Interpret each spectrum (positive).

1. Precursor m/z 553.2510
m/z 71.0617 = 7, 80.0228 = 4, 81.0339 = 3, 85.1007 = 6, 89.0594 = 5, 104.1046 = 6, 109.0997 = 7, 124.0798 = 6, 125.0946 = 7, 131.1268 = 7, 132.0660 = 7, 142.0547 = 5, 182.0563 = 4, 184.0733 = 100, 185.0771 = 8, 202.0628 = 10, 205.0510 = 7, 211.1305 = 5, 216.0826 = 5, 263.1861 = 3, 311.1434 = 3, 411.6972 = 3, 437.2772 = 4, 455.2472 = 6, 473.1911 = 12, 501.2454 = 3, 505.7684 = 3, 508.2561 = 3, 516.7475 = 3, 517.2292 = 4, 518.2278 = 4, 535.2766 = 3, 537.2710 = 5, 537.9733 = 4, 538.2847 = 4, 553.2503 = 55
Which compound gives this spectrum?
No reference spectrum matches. No formula scored well. Small ions: 132.0660 C5H10NO3+, 85.1007 C6H13+. It comes off at 0.9 min.

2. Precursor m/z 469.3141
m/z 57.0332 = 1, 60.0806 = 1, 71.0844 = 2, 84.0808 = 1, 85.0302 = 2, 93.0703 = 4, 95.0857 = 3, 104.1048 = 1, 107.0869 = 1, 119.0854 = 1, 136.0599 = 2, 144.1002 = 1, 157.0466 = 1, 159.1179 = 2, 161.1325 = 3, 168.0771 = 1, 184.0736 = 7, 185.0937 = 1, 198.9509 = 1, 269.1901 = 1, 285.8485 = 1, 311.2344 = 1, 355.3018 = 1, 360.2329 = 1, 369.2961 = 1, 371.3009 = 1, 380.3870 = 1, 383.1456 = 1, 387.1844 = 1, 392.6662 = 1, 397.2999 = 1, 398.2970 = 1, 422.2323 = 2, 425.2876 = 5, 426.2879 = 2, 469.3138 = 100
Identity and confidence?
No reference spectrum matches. No formula scored well. Small ions: 161.1325 C12H17+, 119.0854 C9H11+, 95.0857 C7H11+, 93.0703 C7H9+, 84.0808 C5H10N+, 60.0806 C3H10N+, 57.0332 C3H5O+. It comes off at 2.3 min.

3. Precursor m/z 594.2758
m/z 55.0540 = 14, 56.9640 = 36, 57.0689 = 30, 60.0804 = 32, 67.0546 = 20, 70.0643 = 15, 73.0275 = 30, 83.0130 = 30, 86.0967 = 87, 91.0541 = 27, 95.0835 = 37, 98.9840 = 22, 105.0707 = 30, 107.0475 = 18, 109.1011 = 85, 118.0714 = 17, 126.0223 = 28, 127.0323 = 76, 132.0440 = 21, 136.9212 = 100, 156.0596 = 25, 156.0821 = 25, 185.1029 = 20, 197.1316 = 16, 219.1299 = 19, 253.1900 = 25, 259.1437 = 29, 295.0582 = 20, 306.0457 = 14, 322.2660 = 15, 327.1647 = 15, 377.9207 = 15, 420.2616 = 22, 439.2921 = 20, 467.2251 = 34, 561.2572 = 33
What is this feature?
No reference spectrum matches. No formula scored well. Small ions: 109.1011 C8H13+, 91.0541 C7H7+, 86.0967 C5H12N+, 83.0130 C4H3O2+, 67.0546 C5H7+, 60.0804 C3H10N+, 55.0540 C4H7+. Commonly read as 91.0541 (benzyl or tropylium), though other structures fit. It comes off at 0.9 min.

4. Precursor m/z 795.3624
m/z 59.0488 = 4 C3H7O+, 80.0479 = 2, 89.0610 = 5, 96.0797 = 3, 104.1063 = 10, 146.9832 = 2, 184.0730 = 13, 207.1227 = 2, 216.0802 = 3, 243.1471 = 3, 409.1413 = 2, 409.1754 = 100, 410.1786 = 49, 411.1774 = 14, 420.0528 = 2, 540.3301 = 2, 575.7905 = 2, 715.2800 = 2, 736.3830 = 4, 737.4316 = 3, 738.4036 = 4
Which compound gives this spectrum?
Best ion formula, uncertain: C38H62NaO12P2+. Another ion of the same compound would help confirm this. It comes off at 1.1 min.

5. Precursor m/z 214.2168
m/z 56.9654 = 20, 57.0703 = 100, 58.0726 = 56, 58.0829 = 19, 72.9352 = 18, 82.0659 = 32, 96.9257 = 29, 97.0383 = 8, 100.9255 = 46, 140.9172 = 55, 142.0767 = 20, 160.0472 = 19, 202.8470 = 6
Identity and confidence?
C13H28NO+; most likely C13H27NO as [M+H]+. No structure assigned. Some main peaks are unassigned, so the spectrum may be mixed. It comes off at 3.8 min.

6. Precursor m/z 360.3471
m/z 56.0477 = 3, 57.0690 = 7 C4H9+, 58.0665 = 3, 74.0603 = 44 C3H8NO+, 75.0633 = 1, 82.0655 = 1, 86.0964 = 2 C5H12N+, 89.0590 = 3, 96.9598 = 1, 99.1155 = 5, 100.0745 = 6, 102.0913 = 9 C5H12NO+, 104.0057 = 2, 118.0859 = 15 C5H12NO2+, 136.0831 = 2, 136.0959 = 2, 140.1411 = 2, 167.1060 = 2, 168.0778 = 2, 184.0731 = 6, 185.0756 = 1, 203.1427 = 2, 211.0669 = 3, 239.1833 = 1, 247.0945 = 2, 248.0861 = 2, 271.1711 = 1, 275.1111 = 1, 280.1695 = 2, 283.1112 = 3, 289.1776 = 1, 312.2167 = 3, 327.2346 = 1, 342.3356 = 2 C21H44NO2+ (H2O lost), 343.3442 = 2, 360.3477 = 100 precursor
What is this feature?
Best ion formula, uncertain: C21H46NO3+. A better scan would help confirm this. It comes off at 2.7 min.

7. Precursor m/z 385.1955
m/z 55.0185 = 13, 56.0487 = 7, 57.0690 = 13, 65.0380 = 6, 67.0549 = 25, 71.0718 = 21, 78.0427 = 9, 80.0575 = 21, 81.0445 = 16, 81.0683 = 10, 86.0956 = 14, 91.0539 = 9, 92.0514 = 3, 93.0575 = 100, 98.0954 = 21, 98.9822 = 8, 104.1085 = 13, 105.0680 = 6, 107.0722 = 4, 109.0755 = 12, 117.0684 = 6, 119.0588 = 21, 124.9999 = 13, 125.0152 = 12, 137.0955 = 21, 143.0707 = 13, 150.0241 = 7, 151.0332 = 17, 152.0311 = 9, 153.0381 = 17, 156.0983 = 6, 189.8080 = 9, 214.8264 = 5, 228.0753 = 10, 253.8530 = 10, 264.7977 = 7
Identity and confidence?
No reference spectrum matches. No formula scored well. Small ions: 143.0707 C7H11O3+, 109.0755 C6H9N2+, 91.0539 C7H7+, 81.0445 C4H5N2+, 67.0549 C5H7+, 65.0380 C5H5+. It comes off at 0.9 min.

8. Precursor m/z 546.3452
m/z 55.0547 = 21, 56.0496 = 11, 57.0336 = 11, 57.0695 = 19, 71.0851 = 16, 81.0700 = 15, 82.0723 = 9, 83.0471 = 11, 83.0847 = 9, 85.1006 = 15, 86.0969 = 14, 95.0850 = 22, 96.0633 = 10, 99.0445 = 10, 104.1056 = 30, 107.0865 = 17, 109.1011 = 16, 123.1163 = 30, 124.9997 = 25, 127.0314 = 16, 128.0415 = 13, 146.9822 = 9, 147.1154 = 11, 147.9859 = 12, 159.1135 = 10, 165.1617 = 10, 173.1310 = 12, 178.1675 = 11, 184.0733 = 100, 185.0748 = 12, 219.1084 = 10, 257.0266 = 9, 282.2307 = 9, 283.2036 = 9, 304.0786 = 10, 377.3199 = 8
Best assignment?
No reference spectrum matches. No formula scored well. Small ions: 123.1163 C9H15+, 109.1011 C8H13+, 99.0445 C5H7O2+, 95.0850 C7H11+, 86.0969 C5H12N+, 85.1006 C6H13+, 81.0700 C6H9+, 71.0851 C5H11+, 57.0695 C4H9+, 57.0336 C3H5O+, 56.0496 C3H6N+, 55.0547 C4H7+. It comes off at 1.0 min.

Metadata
Organism or sample type: Tunicata
Acquired on: 6545 Q-TOF LC/MS
Preparation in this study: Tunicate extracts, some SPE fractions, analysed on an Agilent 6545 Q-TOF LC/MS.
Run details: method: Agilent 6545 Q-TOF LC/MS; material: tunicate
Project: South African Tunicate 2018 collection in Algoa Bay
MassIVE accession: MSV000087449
